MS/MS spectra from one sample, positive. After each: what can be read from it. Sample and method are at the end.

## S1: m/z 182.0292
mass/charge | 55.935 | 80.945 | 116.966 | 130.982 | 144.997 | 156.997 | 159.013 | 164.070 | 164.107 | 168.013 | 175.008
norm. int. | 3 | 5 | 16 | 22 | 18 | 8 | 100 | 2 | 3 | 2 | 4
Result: Likely inorganic or metal-containing ion. This scan alone may not settle the call. Retention time: 25 s.

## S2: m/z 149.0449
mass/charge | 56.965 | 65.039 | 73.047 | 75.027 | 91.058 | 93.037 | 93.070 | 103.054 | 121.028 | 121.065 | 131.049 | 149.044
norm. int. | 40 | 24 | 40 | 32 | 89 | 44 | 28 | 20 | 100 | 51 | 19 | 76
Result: No confident formula. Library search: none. Retention time: 26 s.

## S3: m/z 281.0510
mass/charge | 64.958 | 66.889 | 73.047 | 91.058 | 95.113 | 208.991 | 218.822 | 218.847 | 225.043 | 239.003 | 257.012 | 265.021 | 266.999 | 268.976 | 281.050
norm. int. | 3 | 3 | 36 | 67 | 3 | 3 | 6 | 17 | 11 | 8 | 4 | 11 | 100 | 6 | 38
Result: Likely siloxane background ion. Retention time: 26 s.

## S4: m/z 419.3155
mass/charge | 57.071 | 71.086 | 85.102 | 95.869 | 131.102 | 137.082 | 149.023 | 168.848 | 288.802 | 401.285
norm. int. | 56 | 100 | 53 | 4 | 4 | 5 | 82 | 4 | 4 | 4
ion | C4H9+ | C5H11+ | C6H13+ | - | - | C5H13O4+ | C8H5O3+ | - | - | -
Result: Likely formula C26H42O4 ([M+H]+, ion C26H43O4+). Likely class: Benzene and substituted derivatives. Retention time: 26 s.
Structure candidates for C26H42O4 [M+H]+, most likely first: Diisononyl phthalate, CC(C)CCCCCCOC(=O)c1ccccc1C(=O)OCCCCCCC(C)C 30%; Bis(3,5,5-trimethylhexyl) phthalate, CC(CCOC(=O)c1ccccc1C(=O)OCCC(C)CC(C)(C)C)CC(C)(C)C 5%; bis(2,4-dimethylheptyl) benzene-1,2-dicarboxylate, CCCC(C)CC(C)COC(=O)c1ccccc1C(=O)OCC(C)CC(C)CCC 3%; something else 62%

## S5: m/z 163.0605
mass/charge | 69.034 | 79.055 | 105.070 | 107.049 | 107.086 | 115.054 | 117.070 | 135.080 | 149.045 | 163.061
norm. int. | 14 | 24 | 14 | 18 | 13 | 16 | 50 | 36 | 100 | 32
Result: Likely siloxane background ion. Retention time: 26 s.

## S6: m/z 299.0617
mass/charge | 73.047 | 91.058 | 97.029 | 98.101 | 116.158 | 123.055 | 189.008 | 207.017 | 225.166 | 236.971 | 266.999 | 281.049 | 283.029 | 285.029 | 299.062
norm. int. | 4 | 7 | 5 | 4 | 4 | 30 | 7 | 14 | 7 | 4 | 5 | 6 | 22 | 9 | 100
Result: Low-mass fragments fit 97.029 C5H5O2+. No confident formula. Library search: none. Retention time: 27 s.

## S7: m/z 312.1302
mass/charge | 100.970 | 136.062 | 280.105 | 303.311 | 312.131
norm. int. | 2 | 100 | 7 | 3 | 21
ion | - | C5H6N5+ | C11H14N5O4+ | - | C12H18N5O5+ (precursor)
Result: Likely formula C12H17N5O5 ([M+H]+, ion C12H18N5O5+). Likely class: Purine nucleosides. Retention time: 27 s.
Structure candidates for C12H17N5O5 [M+H]+, most likely first: 7-(6-aminopurin-9-yl)-2-(hydroxymethyl)oxepane-3,4,5-triol, Nc1ncnc2c1ncn2C1CC(O)C(O)C(O)C(CO)O1 14%; Nc1ncnc2c1ncn2C1OC(C(O)CO)C(CO)C1O 5%; 2-(6-aminopurin-9-yl)-7-(hydroxymethyl)oxepane-3,4,6-triol, Nc1ncnc2c1ncn2C1OC(CO)C(O)CC(O)C1O 3%; something else 78%

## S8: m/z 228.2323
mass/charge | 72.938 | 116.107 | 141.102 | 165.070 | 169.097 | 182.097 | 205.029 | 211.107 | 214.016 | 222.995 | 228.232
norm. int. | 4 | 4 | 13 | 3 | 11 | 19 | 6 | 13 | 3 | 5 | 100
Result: Tentative composition C14H30NO+. This scan alone may not settle the call. Retention time: 28 s.

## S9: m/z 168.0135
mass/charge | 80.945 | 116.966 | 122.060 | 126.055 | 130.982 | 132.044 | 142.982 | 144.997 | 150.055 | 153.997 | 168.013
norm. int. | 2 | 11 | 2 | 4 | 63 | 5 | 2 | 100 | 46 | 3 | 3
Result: Likely inorganic or metal-containing ion. This scan alone may not settle the call. Retention time: 29 s.

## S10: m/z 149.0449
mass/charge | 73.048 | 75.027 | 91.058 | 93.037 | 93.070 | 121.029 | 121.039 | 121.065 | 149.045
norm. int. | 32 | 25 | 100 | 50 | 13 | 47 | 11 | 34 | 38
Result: No confident formula. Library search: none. Retention time: 31 s.

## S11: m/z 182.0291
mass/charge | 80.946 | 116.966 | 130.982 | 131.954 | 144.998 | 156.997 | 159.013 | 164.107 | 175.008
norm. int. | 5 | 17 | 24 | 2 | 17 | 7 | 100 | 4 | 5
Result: Likely inorganic or metal-containing ion. This scan alone may not settle the call. Retention time: 31 s.

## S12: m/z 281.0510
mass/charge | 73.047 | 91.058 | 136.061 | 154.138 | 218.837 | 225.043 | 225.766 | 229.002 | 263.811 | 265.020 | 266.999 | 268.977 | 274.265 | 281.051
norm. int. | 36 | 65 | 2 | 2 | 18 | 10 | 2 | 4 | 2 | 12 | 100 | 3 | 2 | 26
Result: Likely siloxane background ion. Retention time: 31 s.

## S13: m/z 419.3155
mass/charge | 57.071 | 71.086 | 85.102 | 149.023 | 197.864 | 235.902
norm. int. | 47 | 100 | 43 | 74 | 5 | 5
ion | C4H9+ | C5H11+ | C6H13+ | C8H5O3+ | - | -
Result: Likely formula C26H42O4 ([M+H]+, ion C26H43O4+). Likely class: Benzene and substituted derivatives. Retention time: 31 s.
Structure candidates for C26H42O4 [M+H]+, most likely first: Diisononyl phthalate, CC(C)CCCCCCOC(=O)c1ccccc1C(=O)OCCCCCCC(C)C 30%; Bis(3,5,5-trimethylhexyl) phthalate, CC(CCOC(=O)c1ccccc1C(=O)OCCC(C)CC(C)(C)C)CC(C)(C)C 5%; bis(2,4-dimethylheptyl) benzene-1,2-dicarboxylate, CCCC(C)CC(C)COC(=O)c1ccccc1C(=O)OCC(C)CC(C)CCC 3%; something else 62%

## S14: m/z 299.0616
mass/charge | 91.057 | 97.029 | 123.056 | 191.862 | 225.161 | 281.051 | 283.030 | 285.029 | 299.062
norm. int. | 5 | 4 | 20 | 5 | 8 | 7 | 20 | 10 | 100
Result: Precursor loses H2O to 281.051. Low-mass fragments fit 97.029 C5H5O2+. No confident formula. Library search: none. Retention time: 32 s.

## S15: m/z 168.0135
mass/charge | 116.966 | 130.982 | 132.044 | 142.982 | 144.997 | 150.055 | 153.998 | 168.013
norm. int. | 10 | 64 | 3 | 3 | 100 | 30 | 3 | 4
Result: Likely inorganic or metal-containing ion. This scan alone may not settle the call. Retention time: 34 s.

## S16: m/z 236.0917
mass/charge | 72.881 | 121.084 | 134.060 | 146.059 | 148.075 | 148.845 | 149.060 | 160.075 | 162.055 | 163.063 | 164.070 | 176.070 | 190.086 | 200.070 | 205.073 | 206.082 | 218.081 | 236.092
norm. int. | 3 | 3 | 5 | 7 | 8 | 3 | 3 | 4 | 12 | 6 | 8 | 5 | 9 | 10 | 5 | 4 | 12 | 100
ion | - | - | C8H8NO+ | C9H8NO+ | C9H10NO+ | - | C9H9O2+ | C10H10NO+ | C9H8NO2+ | C9H9NO2+• | C9H10NO2+ | - | C11H12NO2+ | C12H10NO2+ | C11H11NO3+• | C11H12NO3+ | C12H12NO3+ | C12H14NO4+ (precursor)
Result: Likely formula C12H13NO4 ([M+H]+, ion C12H14NO4+). Retention time: 34 s.

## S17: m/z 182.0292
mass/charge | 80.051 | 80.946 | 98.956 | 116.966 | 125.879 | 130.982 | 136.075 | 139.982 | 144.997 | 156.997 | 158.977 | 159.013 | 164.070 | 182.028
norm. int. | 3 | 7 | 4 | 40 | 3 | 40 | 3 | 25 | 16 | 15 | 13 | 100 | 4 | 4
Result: Likely inorganic or metal-containing ion. Retention time: 36 s.

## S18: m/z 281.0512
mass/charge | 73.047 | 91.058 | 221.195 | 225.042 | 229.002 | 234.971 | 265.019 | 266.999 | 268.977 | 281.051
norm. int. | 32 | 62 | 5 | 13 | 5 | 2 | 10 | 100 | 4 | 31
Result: Likely siloxane background ion. Retention time: 37 s.

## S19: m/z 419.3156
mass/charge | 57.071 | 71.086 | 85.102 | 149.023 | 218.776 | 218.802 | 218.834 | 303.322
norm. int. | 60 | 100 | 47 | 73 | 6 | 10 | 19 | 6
ion | C4H9+ | C5H11+ | C6H13+ | C8H5O3+ | - | - | - | -
Result: Likely formula C26H42O4 ([M+H]+, ion C26H43O4+). Likely class: Benzene and substituted derivatives. Retention time: 37 s.
Structure candidates for C26H42O4 [M+H]+, most likely first: Diisononyl phthalate, CC(C)CCCCCCOC(=O)c1ccccc1C(=O)OCCCCCCC(C)C 30%; Bis(3,5,5-trimethylhexyl) phthalate, CC(CCOC(=O)c1ccccc1C(=O)OCCC(C)CC(C)(C)C)CC(C)(C)C 5%; bis(2,4-dimethylheptyl) benzene-1,2-dicarboxylate, CCCC(C)CC(C)COC(=O)c1ccccc1C(=O)OCC(C)CC(C)CCC 3%; something else 62%

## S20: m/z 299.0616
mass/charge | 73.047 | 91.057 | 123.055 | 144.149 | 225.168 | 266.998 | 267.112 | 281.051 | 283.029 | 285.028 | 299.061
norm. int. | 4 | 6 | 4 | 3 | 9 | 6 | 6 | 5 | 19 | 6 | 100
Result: Likely metal adduct ion. Retention time: 37 s.

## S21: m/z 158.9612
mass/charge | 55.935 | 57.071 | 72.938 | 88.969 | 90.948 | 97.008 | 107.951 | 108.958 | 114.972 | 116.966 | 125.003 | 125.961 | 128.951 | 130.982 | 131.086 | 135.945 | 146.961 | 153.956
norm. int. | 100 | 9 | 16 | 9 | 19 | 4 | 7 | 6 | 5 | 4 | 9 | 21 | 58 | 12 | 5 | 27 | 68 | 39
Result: Likely inorganic or metal-containing ion. Retention time: 39 s.

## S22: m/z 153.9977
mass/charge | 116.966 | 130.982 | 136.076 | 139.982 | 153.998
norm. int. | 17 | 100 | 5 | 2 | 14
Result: Likely inorganic or metal-containing ion. Retention time: 39 s.

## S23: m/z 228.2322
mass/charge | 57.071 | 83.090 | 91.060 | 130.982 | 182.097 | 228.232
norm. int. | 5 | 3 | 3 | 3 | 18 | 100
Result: Tentative composition C14H30NO+. Retention time: 39 s.

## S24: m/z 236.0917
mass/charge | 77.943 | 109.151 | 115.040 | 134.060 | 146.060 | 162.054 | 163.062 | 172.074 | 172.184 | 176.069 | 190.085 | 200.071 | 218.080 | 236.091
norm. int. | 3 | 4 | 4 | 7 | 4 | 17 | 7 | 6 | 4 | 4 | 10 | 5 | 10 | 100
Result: Composition C12H14NO4+; not identified further. This scan alone may not settle the call. Retention time: 40 s.

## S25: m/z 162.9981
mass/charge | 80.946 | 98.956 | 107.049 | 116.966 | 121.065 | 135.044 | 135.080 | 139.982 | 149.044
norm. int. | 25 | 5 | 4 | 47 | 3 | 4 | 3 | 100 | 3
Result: Likely inorganic or metal-containing ion. Retention time: 40 s.

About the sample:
Organisms in the study include: Botrytis cinerea, Bacillus subtilis
MS platform: Q Exactive HF
Method: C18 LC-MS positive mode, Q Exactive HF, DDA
Project: Botrytis-Bacillus - Interaction
Tags: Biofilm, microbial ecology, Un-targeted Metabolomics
